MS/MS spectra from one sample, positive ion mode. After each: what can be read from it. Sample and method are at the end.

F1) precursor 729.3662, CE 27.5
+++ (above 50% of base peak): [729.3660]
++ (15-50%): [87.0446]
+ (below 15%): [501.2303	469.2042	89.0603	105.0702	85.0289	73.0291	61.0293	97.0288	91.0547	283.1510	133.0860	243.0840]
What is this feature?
Tentative formulas, best first: C34H58NaO15+ (71% of fragment height). Fragments with one fitting formula: 133.0860 C6H13O3+, 105.0702 C8H9+, 97.0288 C5H5O2+, 91.0547 C7H7+, 89.0603 C4H9O2+, 87.0446 C4H7O2+, 85.0289 C4H5O2+.

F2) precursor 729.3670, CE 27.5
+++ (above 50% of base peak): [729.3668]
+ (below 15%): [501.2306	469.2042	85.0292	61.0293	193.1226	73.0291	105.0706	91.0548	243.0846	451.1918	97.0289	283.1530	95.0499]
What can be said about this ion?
Fragments with one fitting formula: 105.0706 C8H9+, 97.0289 C5H5O2+, 91.0548 C7H7+, 73.0291 C3H5O2+.

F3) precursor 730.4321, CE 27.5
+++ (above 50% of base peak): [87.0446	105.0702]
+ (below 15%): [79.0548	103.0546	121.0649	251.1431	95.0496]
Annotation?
Fragments with one fitting formula: 105.0702 C8H9+, 103.0546 C8H7+, 87.0446 C4H7O2+, 79.0548 C6H7+.

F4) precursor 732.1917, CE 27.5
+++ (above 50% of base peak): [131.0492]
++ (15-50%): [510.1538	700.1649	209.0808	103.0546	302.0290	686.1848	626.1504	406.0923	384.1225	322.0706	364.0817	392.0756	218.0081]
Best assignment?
Likely formula C37H33NO15 ([M+H]+, ion C37H34NO15+). (p = 0.76).

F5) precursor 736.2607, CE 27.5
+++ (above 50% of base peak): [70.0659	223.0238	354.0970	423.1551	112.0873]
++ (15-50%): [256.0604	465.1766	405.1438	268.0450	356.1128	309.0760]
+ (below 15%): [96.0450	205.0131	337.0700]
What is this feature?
Fragments with one fitting formula: 112.0873 C5H10N3+, 96.0450 C5H6NO+.

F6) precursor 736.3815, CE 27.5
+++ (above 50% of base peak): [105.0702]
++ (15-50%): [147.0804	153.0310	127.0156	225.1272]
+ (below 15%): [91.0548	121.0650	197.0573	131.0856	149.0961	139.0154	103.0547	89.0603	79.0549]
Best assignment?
Tentative formulas, best first: C38H59NO11P+ (100% of fragment height). Fragments with one fitting formula: 149.0961 C10H13O+, 131.0856 C10H11+, 121.0650 C8H9O+, 105.0702 C8H9+, 103.0547 C8H7+, 91.0548 C7H7+, 89.0603 C4H9O2+, 79.0549 C6H7+.

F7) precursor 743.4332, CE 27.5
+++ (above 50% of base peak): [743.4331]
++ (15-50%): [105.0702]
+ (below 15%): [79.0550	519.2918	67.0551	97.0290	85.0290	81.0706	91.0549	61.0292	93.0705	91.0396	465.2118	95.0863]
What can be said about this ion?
Fragments with one fitting formula: 105.0702 C8H9+, 97.0290 C5H5O2+, 93.0705 C7H9+, 91.0396 C3H7O3+, 85.0290 C4H5O2+, 81.0706 C6H9+.

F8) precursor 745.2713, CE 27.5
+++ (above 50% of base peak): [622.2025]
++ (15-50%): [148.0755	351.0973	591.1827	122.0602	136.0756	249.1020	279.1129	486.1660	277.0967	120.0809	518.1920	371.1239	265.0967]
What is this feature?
Tentative formulas, best first: C38H41N4O12+ (94% of fragment height). Fragments with one fitting formula: 136.0756 C8H10NO+, 122.0602 C7H8NO+, 120.0809 C8H10N+.

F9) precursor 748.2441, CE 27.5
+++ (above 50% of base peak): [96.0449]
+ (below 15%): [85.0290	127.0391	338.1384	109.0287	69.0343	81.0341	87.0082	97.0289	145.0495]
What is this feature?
Tentative formulas, best first: C35H42NO17+ (93% of fragment height). The first would be C35H38O17 as [M+NH4]+. Fragments with one fitting formula: 127.0391 C6H7O3+, 109.0287 C6H5O2+, 96.0449 C5H6NO+, 85.0290 C4H5O2+.

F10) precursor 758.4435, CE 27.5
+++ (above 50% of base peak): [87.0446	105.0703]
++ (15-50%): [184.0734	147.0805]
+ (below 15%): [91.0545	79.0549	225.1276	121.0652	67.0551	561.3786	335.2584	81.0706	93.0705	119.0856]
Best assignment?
Fragments with one fitting formula: 121.0652 C8H9O+, 105.0703 C8H9+, 91.0545 C7H7+, 87.0446 C4H7O2+, 79.0549 C6H7+.

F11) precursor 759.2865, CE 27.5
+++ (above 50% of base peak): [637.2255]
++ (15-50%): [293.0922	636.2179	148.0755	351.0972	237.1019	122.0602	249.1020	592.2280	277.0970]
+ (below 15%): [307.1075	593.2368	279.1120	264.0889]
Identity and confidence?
Fragments with one fitting formula: 122.0602 C7H8NO+.

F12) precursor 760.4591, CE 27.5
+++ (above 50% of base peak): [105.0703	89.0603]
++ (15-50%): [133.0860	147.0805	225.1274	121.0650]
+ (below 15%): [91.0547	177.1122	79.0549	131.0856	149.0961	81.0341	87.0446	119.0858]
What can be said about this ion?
Fragments with one fitting formula: 149.0961 C10H13O+, 133.0860 C6H13O3+, 131.0856 C10H11+, 121.0650 C8H9O+, 105.0703 C8H9+, 91.0547 C7H7+, 89.0603 C4H9O2+, 79.0549 C6H7+.

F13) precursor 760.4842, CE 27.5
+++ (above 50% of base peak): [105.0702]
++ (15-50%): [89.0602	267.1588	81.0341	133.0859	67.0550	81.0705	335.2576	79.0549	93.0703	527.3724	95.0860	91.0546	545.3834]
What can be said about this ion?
Fragments with one fitting formula: 133.0859 C6H13O3+, 105.0702 C8H9+, 95.0860 C7H11+, 93.0703 C7H9+, 89.0602 C4H9O2+, 81.0705 C6H9+, 81.0341 C5H5O+, 79.0549 C6H7+.

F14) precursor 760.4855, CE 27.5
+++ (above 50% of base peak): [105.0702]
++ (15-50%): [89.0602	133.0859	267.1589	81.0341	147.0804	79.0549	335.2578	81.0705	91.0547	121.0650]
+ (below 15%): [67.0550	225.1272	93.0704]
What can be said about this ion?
Fragments with one fitting formula: 133.0859 C6H13O3+, 121.0650 C8H9O+, 105.0702 C8H9+, 91.0547 C7H7+, 89.0602 C4H9O2+, 81.0705 C6H9+, 81.0341 C5H5O+, 79.0549 C6H7+.

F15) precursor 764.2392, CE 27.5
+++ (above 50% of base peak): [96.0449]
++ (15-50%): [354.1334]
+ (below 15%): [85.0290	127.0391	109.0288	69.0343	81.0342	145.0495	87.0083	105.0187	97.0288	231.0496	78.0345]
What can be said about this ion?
Ion formula probably C35H42NO18+. (p = 0.51).

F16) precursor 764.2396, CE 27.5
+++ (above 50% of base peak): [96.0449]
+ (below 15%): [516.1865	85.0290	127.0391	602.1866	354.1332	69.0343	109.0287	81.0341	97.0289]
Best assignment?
Ion formula probably C35H42NO18+. (p = 0.51).

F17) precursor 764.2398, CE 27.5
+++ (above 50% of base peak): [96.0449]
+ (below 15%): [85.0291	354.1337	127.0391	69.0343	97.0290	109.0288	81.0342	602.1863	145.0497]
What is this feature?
Ion formula probably C35H42NO18+. (p = 0.51).

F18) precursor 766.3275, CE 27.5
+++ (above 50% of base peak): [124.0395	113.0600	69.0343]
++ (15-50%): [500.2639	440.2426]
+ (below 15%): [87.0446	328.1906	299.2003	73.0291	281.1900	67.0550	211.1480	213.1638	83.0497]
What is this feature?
Ion formula probably C37H52NO16+. (p = 0.62).

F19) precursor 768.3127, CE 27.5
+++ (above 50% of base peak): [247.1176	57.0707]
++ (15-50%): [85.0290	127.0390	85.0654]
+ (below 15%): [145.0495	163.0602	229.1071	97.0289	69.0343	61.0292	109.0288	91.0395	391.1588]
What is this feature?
Fragments with one fitting formula: 127.0390 C6H7O3+, 109.0288 C6H5O2+, 97.0289 C5H5O2+, 91.0395 C3H7O3+, 85.0654 C5H9O+, 85.0290 C4H5O2+.

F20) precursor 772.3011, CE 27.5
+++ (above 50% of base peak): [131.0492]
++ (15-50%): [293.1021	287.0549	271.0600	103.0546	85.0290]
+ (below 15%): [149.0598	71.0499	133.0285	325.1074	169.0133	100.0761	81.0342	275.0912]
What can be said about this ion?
Fragments with one fitting formula: 103.0546 C8H7+, 100.0761 C5H10NO+, 85.0290 C4H5O2+, 81.0342 C5H5O+.

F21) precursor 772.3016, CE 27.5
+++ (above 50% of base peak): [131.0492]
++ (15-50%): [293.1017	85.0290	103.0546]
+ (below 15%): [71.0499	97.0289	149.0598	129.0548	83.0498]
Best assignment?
Fragments with one fitting formula: 129.0548 C6H9O3+, 103.0546 C8H7+, 97.0289 C5H5O2+, 85.0290 C4H5O2+.

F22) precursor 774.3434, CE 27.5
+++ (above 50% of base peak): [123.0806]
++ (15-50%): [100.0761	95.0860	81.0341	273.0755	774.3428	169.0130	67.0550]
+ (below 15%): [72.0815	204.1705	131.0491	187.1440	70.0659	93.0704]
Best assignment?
Fragments with one fitting formula: 123.0806 C8H11O+, 100.0761 C5H10NO+, 95.0860 C7H11+, 93.0704 C7H9+, 81.0341 C5H5O+.

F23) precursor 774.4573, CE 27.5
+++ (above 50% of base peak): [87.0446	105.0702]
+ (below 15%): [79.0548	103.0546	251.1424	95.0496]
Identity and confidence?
Fragments with one fitting formula: 105.0702 C8H9+, 103.0546 C8H7+, 87.0446 C4H7O2+, 79.0548 C6H7+.

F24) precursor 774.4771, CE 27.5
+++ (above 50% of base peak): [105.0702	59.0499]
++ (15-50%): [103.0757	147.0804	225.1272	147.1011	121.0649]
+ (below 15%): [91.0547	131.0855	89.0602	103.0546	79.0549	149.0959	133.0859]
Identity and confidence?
Fragments with one fitting formula: 131.0855 C10H11+, 121.0649 C8H9O+, 105.0702 C8H9+, 103.0757 C5H11O2+, 103.0546 C8H7+, 91.0547 C7H7+, 89.0602 C4H9O2+, 79.0549 C6H7+.

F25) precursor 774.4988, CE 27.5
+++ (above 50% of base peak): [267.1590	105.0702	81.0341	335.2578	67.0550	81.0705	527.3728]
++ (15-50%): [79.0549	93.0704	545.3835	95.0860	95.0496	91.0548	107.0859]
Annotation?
Fragments with one fitting formula: 105.0702 C8H9+, 95.0860 C7H11+, 95.0496 C6H7O+, 93.0704 C7H9+, 91.0548 C7H7+, 81.0705 C6H9+, 81.0341 C5H5O+, 79.0549 C6H7+.

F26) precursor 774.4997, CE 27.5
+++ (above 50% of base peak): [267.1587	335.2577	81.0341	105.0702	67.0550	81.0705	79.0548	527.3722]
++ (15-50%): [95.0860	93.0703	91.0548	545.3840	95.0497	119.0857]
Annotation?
Fragments with one fitting formula: 105.0702 C8H9+, 95.0860 C7H11+, 95.0497 C6H7O+, 93.0703 C7H9+, 91.0548 C7H7+, 81.0705 C6H9+, 81.0341 C5H5O+, 79.0548 C6H7+.

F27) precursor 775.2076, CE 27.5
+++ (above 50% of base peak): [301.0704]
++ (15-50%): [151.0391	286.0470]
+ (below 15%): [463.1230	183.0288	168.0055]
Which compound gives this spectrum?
Ion formula probably C36H39O19+. (p = 0.51).

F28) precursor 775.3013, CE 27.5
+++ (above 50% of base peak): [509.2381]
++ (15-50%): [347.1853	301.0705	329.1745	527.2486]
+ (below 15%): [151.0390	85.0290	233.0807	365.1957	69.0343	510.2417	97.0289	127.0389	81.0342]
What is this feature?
Likely formula C35H50O19 ([M+H]+, ion C35H51O19+). (p = 0.77).

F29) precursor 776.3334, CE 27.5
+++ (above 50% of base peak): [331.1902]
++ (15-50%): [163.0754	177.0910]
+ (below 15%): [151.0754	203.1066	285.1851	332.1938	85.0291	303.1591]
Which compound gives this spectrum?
Ion formula probably C35H54NO18+. (p = 0.63).

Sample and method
Species named by the depositors: Scutellaria barbata
Instrument: Q Exactive
Project: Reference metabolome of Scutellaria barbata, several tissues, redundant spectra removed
